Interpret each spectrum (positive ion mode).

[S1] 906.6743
99.0810 (45) = C6H11O+
101.0961 (50) = C6H13O+
115.0753 (199) = C6H11O2+
117.0911 (999) = C6H13O2+
123.1668 (31)
175.1330 (400) = C9H19O3+
233.1751 (145) = C12H25O4+
441.2891 (32)
ID: Likely CC(O)COC(C)COC(C)COC(C)COC(C)COC(C)COC(C)COC(C)COC(C)COC(C)COC(C)COC(C)COC(C)COC(C)COC(C)CO (C45H92O16, [M+NH4]+). (p = 0.76). Retention time: 5.3 min.
Candidates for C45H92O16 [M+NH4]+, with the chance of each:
0.76 CC(O)COC(C)COC(C)COC(C)COC(C)COC(C)COC(C)COC(C)COC(C)COC(C)COC(C)COC(C)COC(C)COC(C)COC(C)CO
0.24 something else

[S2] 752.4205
91.9085 (78)
95.0493 (122) = C6H7O+
97.0647 (88) = C6H9O+
103.8723 (62)
111.0802 (89) = C7H11O+
119.0858 (72) = C9H11+
135.0803 (63) = C9H11O+
145.1012 (79) = C11H13+
159.1172 (81) = C12H15+
161.0952 (68)
165.0918 (61) = C10H13O2+
189.1266 (111) = C13H17O+
199.1483 (96) = C15H19+
224.8837 (67)
225.1322 (62)
231.1004 (77)
239.1414 (67)
241.1588 (86) = C17H21O+
299.7461 (60)
397.8313 (59)
403.2610 (83)
463.2845 (331)
467.0915 (61)
481.2969 (999) = C30H41O5+
499.3076 (367) = C30H43O6+
740.9825 (64)
752.4190 (87) = C39H62NO13+ precursor
ID: Likely formula C39H58O13 ([M+NH4]+, ion C39H62NO13+). (p = 0.75). Retention time: 3.7 min.

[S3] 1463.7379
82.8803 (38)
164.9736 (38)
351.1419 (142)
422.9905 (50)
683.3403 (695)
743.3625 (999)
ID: Best ion formula, uncertain: C76H112NaO26+. Some main peaks are unassigned, so the spectrum may be mixed. Retention time: 3.7 min.

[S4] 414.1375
76.0219 (314)
107.0492 (606) = C7H7O+
116.0165 (71)
130.0498 (69) = C5H8NO3+
144.0119 (89)
162.0221 (520)
179.0487 (999) = C13H7O+
182.0636 (55)
233.0591 (185)
308.0912 (201)
ID: Best ion formula, uncertain: C16H25NNaO10+. This ion alone may not settle the call. (p = 0.58). Retention time: 1.6 min.

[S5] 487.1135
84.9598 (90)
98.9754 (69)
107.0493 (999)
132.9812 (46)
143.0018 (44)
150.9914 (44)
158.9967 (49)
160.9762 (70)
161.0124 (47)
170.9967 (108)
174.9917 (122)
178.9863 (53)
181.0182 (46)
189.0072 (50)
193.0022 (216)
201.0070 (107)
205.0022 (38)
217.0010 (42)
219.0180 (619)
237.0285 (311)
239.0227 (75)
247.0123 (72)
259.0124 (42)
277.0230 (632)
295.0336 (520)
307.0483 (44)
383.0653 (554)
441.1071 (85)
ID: Formula candidates: C17H29O12P2+ (97% of fragment height). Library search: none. Retention time: 1.6 min.

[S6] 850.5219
79.0546 (34)
81.0701 (103) = C6H9+
85.1013 (33)
93.0699 (81) = C7H9+
95.0857 (145) = C7H11+
107.0855 (65) = C8H11+
109.1014 (90) = C8H13+
117.0913 (123) = C6H13O2+
121.1015 (35)
573.4886 (999)
ID: Likely formula C44H78NO11P ([M+Na]+, ion C44H78NNaO11P+). A better scan would help confirm this. (p = 0.90). Retention time: 5.2 min.
Candidates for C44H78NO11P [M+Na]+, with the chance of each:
0.23 CCCCCC=CCC1C(=CC2OC2CCCC(=O)OC(COC(=O)CCCCCCCCCCCCCCC)COP(=O)([O-])OCC[N+](C)(C)C)C(=O)CC1O
0.06 CCCCCC=CCC=CCCCCCCCC(=O)OCC(COP(=O)([O-])OCC[N+](C)(C)C)OC(=O)CC=CCC1C(O)CC(O)C1C=CC(O)CCCCC
0.05 CCCCCC=CCC=CCCCCCCCC(=O)OC(COC(=O)CC=CCC1C(O)CC(O)C1C=CC(O)CCCCC)COP(=O)([O-])OCC[N+](C)(C)C
0.66 something else

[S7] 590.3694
95.0492 (104) = C6H7O+
95.0857 (44) = C7H11+
97.0648 (101) = C6H9O+
109.1016 (47) = C8H13+
111.0805 (266) = C7H11O+
123.0806 (125) = C8H11O+
133.1014 (51) = C10H13+
137.0963 (114) = C9H13O+
139.0756 (179) = C8H11O2+
145.1013 (109) = C11H13+
147.1168 (103) = C11H15+
159.1170 (52) = C12H15+
161.0965 (54) = C11H13O+
161.1329 (50) = C12H17+
165.0911 (124) = C10H13O2+
171.1167 (43) = C13H15+
175.1117 (115) = C12H15O+
187.1115 (93) = C13H15O+
189.1276 (172) = C13H17O+
241.1588 (85) = C17H21O+
369.2076 (101) = C23H29O4+
387.2195 (110)
439.2840 (95) = C28H39O4+ loss of C5H13NO4
445.2735 (53) = C30H37O3+ loss of C3H15NO5
463.2842 (280) = C30H39O4+ loss of C3H13NO4
481.2957 (999) = C30H41O5+ loss of C3H11NO3
499.3057 (400) = C30H43O6+ loss of C3H9NO2
590.3712 (126) = C33H52NO8+ precursor
ID: [M+NH4]+ of C33H48O8; best candidate, uncertain: CCC(=O)OC(C)(C)C=CC(=O)C(C)(O)C1C(O)CC2(C)C3CC=C4C(CC(O)C(=O)C4(C)C)C3(C)C(=O)CC12C. Likely class: Steroids and steroid derivatives. (p = 0.62). Retention time: 4.4 min.
Candidates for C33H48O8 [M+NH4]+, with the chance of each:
0.62 CCC(=O)OC(C)(C)C=CC(=O)C(C)(O)C1C(O)CC2(C)C3CC=C4C(CC(O)C(=O)C4(C)C)C3(C)C(=O)CC12C
0.38 something else

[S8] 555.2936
83.0857 (39)
85.1013 (81) = C6H13+
95.0856 (135) = C7H11+
98.9843 (349) = H4O4P+
101.1109 (35)
109.1012 (54) = C8H13+
148.0137 (31)
155.0105 (999) = C3H8O5P+
243.0277 (42) = C6H12O8P+
313.2736 (706) = C19H37O3+
449.4170 (36)
ID: Likely the lipid LPI 16:0 (C25H49O12P, [M+H-H2O]+). (p = 0.80). Retention time: 5.0 min.

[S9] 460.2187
85.0285 (31)
87.0079 (32)
105.0184 (130) = C3H5O4+
127.0390 (45) = C6H7O3+
131.0856 (55) = C10H11+
159.1171 (608) = C12H15+
177.1276 (999) = C12H17O+
231.0493 (52) = C9H11O7+
249.0602 (41) = C9H13O8+
ID: Best ion formula, uncertain: C19H35NNaO10+. A better scan would help confirm this. (p = 0.59). Retention time: 2.6 min.

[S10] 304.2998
91.0544 (427) = C7H7+
212.2375 (231) = C14H30N+ loss of C7H8
304.2997 (999) = C21H38N+ precursor
ID: Benzododecinium, CCCCCCCCCCCC[N+](C)(C)Cc1ccccc1 or a close isomer (C21H38N, [M]+). Likely class: Benzene and substituted derivatives. (p = 0.97). Retention time: 5.2 min.
Candidates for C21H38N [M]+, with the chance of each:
0.97 Benzododecinium, CCCCCCCCCCCC[N+](C)(C)Cc1ccccc1
0.03 something else

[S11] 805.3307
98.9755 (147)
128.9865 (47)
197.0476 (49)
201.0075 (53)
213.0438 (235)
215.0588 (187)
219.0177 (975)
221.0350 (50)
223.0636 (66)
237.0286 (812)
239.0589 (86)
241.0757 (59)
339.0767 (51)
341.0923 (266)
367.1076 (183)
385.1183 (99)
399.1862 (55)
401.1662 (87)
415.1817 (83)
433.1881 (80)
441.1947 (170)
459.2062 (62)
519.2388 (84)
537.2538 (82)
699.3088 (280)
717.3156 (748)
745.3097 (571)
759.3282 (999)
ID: Losses from the precursor: CH2O2 to 759.3282, C2H4O2 to 745.3097. No formula scored well. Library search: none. Retention time: 3.7 min.

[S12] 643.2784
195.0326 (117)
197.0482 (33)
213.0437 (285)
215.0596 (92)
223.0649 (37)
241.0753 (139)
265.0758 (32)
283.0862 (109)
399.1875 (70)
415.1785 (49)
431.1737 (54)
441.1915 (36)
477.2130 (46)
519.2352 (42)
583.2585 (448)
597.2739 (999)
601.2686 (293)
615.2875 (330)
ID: Losses from the precursor: C2H2O to 601.2686, CH2O2 to 597.2739, C2H4O2 to 583.2585. No formula scored well. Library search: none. Retention time: 4.4 min.

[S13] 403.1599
107.0493 (999) = C7H7O+
116.9235 (40)
127.9230 (53)
150.9499 (41)
247.0208 (48)
333.0806 (238) = C11H18NaO10+ loss of C5H10
335.0959 (53) = C11H20NaO10+ loss of C5H8
403.1575 (367) = C16H28NaO10+ precursor
ID: Tentatively C=CC(C)(C)OC1OC(COC2OCC(O)(CO)C2O)C(O)C(O)C1O or a related isomer (C16H28O10, [M+Na]+). A better scan would help confirm this. (p = 0.55). Retention time: 1.6 min.
Candidates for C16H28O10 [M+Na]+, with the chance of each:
0.08 C=CC(C)(C)OC1OC(COC2OCC(O)(CO)C2O)C(O)C(O)C1O
0.04 Prenyl apiosyl-(1->6)-glucoside, CC(C)=CCOC1OC(COC2OCC(O)(CO)C2O)C(O)C(O)C1O
0.03 Pentose-Hexose + C5H9, CC(C)=CCOC1OC(COC2OCC(O)C(O)C2O)C(O)C(O)C1O
0.85 something else

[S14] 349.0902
185.0423 (614) = C6H10NaO5+ loss of C9H8O3
187.0369 (206) = C9H8NaO3+ loss of C6H10O5
242.1834 (33)
276.7415 (34)
349.0897 (999) = C15H18NaO8+ precursor
ID: Likely formula C15H18O8 ([M+Na]+, ion C15H18NaO8+). (p = 0.86). Retention time: 1.7 min.
Candidates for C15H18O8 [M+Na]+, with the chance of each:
0.35 Coumaroyl Hexoside, O=C(C=Cc1ccc(O)cc1)OC1OC(CO)C(O)C(O)C1O
0.14 O=C(O)C=Cc1ccc(OC2OC(CO)C(O)C(O)C2O)cc1
0.07 O=C(O)C=Cc1ccccc1OC1OC(CO)C(O)C(O)C1O
0.03 O=C(C=C(O)c1ccccc1)OC1OC(CO)C(O)C(O)C1O
0.41 something else

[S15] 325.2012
111.0441 (55) = C6H7O2+
153.0548 (84) = C8H9O3+ loss of C10H20O2
181.0496 (53) = C9H9O4+ loss of C9H20O
191.1069 (53) = C12H15O2+ loss of C6H14O3
209.1176 (999) = C12H17O3+ loss of C6H12O2
237.1125 (819) = C13H17O4+ loss of C5H12O
269.1385 (175) = C14H21O5+ loss of C4H8
293.1746 (77) = C17H25O4+ loss of CH4O
325.2018 (40) = C18H29O5+ precursor
ID: Likely formula C18H28O5 ([M+H]+, ion C18H29O5+). (p = 0.84). Retention time: 5.1 min.

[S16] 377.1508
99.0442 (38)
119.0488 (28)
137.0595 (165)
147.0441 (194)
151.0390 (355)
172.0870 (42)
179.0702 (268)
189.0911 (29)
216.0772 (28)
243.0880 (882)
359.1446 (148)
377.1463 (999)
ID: Formula candidates: C22H21N2O4+ (78% of fragment height). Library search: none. Retention time: 2.0 min.

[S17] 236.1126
107.0491 (137) = C7H7O+ loss of C2H11NO5
130.0863 (153)
159.0655 (999) = C7H11O4+ loss of C2H7NO2
218.0811 (34)
218.1187 (38)
ID: [M+NH4]+ of C9H14O6; best candidate, uncertain: triacetin, CC(=O)OCC(COC(C)=O)OC(C)=O. (p = 0.59). Retention time: 0.6 min.
Candidates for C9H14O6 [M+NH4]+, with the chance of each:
0.59 triacetin, CC(=O)OCC(COC(C)=O)OC(C)=O
0.04 1,1-diacetyloxypropan-2-yl acetate, CC(=O)OC(C)C(OC(C)=O)OC(C)=O
0.37 something else

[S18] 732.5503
99.0926 (42)
115.0752 (71) = C6H11O2+
117.0910 (999) = C6H13O2+
133.8652 (40)
145.0287 (56) = C9H5O2+
168.9724 (40)
175.1333 (533) = C9H19O3+
177.0548 (61) = C10H9O3+
227.1761 (44)
233.1748 (157) = C12H25O4+
235.1435 (92)
249.7715 (44)
263.1395 (76)
369.9855 (38)
431.0637 (41)
603.5373 (90)
ID: [M+NH4]+ of C36H74O13; best candidate, uncertain: PPG (12), CC(O)COC(C)COC(C)COC(C)COC(C)COC(C)COC(C)COC(C)COC(C)COC(C)COC(C)COC(C)CO. (p = 0.66). Retention time: 4.9 min.
Candidates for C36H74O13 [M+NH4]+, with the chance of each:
0.66 PPG (12), CC(O)COC(C)COC(C)COC(C)COC(C)COC(C)COC(C)COC(C)COC(C)COC(C)COC(C)COC(C)CO
0.34 something else

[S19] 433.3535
79.0544 (112) = C6H7+
81.0701 (475) = C6H9+
83.0858 (169) = C6H11+
93.0700 (216) = C7H9+
95.0856 (583) = C7H11+
97.0650 (109) = C6H9O+
97.1013 (103) = C7H13+
105.0700 (103) = C8H9+
107.0857 (241) = C8H11+
109.1014 (284) = C8H13+
121.1013 (373) = C9H13+
123.1169 (182) = C9H15+
127.1121 (140) = C8H15O+
133.1013 (99) = C10H13+
135.1169 (257) = C10H15+
141.1274 (98) = C9H17O+
145.1011 (93) = C11H13+
149.1327 (213) = C11H17+
161.1327 (87) = C12H17+
163.1483 (199) = C12H19+
191.1797 (85) = C14H23+
221.1906 (89) = C15H25O+
231.1596 (103) = C12H23O4+
235.2061 (84) = C16H27O+ loss of C8H22O5
249.1851 (84)
343.3014 (177) = C24H39O+ loss of H10O5
361.3106 (999) = C24H41O2+ loss of H8O4
379.3217 (713) = C24H43O3+ loss of 3 H2O
ID: Likely formula C24H48O6 ([M+H]+, ion C24H49O6+). (p = 0.74). Retention time: 4.7 min.
Candidates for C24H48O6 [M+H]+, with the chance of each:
0.06 CCCCCCCC(O)C(O)CCC(O)C(O)CCCCCCCCCCC(=O)O (in silico)
0.04 Tetrasclerol F, CCCCCCCCCC(O)C(O)CCC(O)C(O)CCCCCCCCC(=O)O
0.90 something else

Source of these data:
Source: Cucumis melo
Acquired on: Q Exactive
Study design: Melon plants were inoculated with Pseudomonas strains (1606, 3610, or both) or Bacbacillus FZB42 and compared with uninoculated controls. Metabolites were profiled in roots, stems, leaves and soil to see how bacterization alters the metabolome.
Run details: treatment: Pseudomonas 1606; material: root
Dataset: bacterized plants
Keywords: Bacterized plants
Accession: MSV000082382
